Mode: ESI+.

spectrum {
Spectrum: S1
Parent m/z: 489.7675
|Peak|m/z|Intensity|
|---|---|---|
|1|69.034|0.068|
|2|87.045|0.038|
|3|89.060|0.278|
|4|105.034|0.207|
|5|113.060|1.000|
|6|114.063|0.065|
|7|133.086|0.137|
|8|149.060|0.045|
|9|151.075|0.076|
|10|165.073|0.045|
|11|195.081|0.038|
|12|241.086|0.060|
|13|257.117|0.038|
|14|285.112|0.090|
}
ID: Fragments with one fitting formula: 113.060 C6H9O2+, 89.060 C4H9O2+, 69.034 C4H5O+. No confident formula. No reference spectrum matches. Eluted at 16.7 min.

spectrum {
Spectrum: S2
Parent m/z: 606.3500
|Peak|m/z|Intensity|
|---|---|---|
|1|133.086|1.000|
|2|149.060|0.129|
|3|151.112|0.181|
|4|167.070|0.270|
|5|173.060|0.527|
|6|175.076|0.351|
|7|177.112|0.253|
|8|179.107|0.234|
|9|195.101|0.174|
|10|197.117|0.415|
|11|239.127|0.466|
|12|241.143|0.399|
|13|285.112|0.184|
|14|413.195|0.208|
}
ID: No confident formula. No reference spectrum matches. Eluted at 16.7 min.

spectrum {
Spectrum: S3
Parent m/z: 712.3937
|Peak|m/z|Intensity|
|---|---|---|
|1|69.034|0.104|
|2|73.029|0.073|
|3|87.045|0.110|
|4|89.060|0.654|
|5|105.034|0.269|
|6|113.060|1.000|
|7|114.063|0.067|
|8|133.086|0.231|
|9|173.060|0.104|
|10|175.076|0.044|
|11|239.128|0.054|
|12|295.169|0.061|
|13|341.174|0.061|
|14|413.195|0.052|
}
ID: Fragments with one fitting formula: 113.060 C6H9O2+, 89.060 C4H9O2+, 87.045 C4H7O2+, 73.029 C3H5O2+, 69.034 C4H5O+. No confident formula. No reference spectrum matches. Eluted at 16.7 min.

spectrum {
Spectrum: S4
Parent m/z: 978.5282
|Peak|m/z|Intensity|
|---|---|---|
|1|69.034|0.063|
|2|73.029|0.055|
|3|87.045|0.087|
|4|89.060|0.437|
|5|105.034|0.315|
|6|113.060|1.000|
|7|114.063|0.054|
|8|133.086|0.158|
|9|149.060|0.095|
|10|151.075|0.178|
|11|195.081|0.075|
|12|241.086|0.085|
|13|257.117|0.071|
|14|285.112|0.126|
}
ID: Fragments with one fitting formula: 113.060 C6H9O2+, 89.060 C4H9O2+, 87.045 C4H7O2+, 73.029 C3H5O2+, 69.034 C4H5O+. No confident formula. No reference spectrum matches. Eluted at 16.7 min.

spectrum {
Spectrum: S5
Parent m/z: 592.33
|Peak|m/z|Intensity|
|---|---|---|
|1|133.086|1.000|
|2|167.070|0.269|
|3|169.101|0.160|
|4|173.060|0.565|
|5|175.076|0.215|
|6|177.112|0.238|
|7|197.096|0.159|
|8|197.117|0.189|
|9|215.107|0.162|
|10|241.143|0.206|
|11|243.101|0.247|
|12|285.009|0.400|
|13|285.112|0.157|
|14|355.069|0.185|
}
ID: No confident formula. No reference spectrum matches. Eluted at 16.7 min.

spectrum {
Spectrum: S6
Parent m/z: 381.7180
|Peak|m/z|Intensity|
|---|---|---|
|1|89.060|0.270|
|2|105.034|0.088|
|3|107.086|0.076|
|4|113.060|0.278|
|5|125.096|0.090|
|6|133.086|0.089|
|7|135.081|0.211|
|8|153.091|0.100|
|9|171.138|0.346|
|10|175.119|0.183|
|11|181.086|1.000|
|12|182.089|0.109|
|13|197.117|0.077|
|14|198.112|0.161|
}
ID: Fragments with one fitting formula: 113.060 C6H9O2+, 107.086 C8H11+, 89.060 C4H9O2+. No confident formula. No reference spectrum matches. Eluted at 16.8 min.

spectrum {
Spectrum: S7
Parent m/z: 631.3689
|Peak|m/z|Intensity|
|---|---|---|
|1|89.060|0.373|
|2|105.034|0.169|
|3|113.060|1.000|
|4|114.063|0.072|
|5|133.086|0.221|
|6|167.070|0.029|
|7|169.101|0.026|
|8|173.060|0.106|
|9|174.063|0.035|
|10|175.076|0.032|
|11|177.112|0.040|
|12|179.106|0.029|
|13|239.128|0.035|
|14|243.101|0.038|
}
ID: Fragments with one fitting formula: 113.060 C6H9O2+, 89.060 C4H9O2+. No confident formula. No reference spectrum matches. Eluted at 16.8 min.

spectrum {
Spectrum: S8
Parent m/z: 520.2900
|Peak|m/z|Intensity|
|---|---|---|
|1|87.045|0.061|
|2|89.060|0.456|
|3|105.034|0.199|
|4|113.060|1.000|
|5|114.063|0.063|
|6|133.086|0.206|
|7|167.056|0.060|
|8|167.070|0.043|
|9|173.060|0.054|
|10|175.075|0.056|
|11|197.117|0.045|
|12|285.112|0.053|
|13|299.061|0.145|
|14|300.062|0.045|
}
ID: Fragments with one fitting formula: 113.060 C6H9O2+, 89.060 C4H9O2+, 87.045 C4H7O2+. No confident formula. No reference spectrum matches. Eluted at 16.8 min.

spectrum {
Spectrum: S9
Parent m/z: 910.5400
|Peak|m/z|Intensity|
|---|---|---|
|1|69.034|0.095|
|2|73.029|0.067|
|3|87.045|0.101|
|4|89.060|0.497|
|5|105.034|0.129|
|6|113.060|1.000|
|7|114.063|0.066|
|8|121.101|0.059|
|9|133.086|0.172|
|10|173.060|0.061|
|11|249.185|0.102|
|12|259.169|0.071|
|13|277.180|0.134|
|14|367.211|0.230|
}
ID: Fragments with one fitting formula: 121.101 C9H13+, 113.060 C6H9O2+, 89.060 C4H9O2+, 87.045 C4H7O2+, 73.029 C3H5O2+, 69.034 C4H5O+. No confident formula. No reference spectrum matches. Eluted at 16.8 min.

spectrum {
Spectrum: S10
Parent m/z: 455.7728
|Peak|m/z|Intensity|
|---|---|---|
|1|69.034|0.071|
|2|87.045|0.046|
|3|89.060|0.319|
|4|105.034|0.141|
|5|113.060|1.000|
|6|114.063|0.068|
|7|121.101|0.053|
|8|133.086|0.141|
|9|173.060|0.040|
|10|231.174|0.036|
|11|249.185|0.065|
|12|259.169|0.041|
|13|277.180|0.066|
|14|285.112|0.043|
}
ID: Fragments with one fitting formula: 121.101 C9H13+, 113.060 C6H9O2+, 89.060 C4H9O2+, 69.034 C4H5O+. No confident formula. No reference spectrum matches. Eluted at 16.8 min.

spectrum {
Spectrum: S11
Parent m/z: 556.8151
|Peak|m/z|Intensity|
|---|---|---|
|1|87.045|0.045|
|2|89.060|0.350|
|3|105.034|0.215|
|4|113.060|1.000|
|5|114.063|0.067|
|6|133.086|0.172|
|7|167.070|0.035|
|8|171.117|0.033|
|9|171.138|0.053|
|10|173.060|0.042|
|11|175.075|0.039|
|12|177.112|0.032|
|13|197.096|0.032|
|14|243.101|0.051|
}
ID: Fragments with one fitting formula: 113.060 C6H9O2+, 89.060 C4H9O2+. No confident formula. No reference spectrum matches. Eluted at 16.8 min.

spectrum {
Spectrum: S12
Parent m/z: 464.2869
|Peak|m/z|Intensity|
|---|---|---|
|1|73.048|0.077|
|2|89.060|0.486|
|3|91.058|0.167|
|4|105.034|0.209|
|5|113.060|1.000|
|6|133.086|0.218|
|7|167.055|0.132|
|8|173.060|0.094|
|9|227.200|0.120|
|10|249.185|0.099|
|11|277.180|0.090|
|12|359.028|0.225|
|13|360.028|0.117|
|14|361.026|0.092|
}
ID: Fragments with one fitting formula: 113.060 C6H9O2+, 89.060 C4H9O2+. No confident formula. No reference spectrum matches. Eluted at 16.8 min.

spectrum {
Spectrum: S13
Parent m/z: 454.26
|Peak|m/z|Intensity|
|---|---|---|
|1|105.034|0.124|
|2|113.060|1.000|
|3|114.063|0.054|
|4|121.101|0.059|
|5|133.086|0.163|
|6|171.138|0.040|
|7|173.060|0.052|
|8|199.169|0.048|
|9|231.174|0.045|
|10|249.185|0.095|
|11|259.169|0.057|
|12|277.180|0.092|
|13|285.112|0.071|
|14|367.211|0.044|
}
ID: Fragments with one fitting formula: 121.101 C9H13+, 113.060 C6H9O2+. No confident formula. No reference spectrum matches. Eluted at 16.8 min.

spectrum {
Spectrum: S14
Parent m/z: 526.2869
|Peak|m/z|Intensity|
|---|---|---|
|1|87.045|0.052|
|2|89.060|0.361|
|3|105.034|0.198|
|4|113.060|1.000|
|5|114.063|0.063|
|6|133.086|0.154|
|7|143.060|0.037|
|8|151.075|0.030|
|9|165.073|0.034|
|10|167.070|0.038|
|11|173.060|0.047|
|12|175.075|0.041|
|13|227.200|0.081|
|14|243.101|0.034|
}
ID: Fragments with one fitting formula: 113.060 C6H9O2+, 89.060 C4H9O2+, 87.045 C4H7O2+. No confident formula. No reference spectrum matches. Eluted at 16.8 min.

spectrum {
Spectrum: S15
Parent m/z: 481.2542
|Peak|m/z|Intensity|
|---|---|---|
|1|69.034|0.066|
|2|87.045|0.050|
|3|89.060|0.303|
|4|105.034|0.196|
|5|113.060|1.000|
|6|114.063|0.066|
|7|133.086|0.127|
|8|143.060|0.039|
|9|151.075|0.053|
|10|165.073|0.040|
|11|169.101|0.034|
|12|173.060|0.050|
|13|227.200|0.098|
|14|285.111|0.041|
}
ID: Fragments with one fitting formula: 113.060 C6H9O2+, 89.060 C4H9O2+, 87.045 C4H7O2+, 69.034 C4H5O+. No confident formula. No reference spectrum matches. Eluted at 16.8 min.

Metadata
Sample origin: Theonella swinhoei
Instrument: Q Exactive
Preparation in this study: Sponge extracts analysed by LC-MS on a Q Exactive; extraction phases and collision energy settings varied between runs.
Dataset: Theonella swinhoei (white chemotype)
Repository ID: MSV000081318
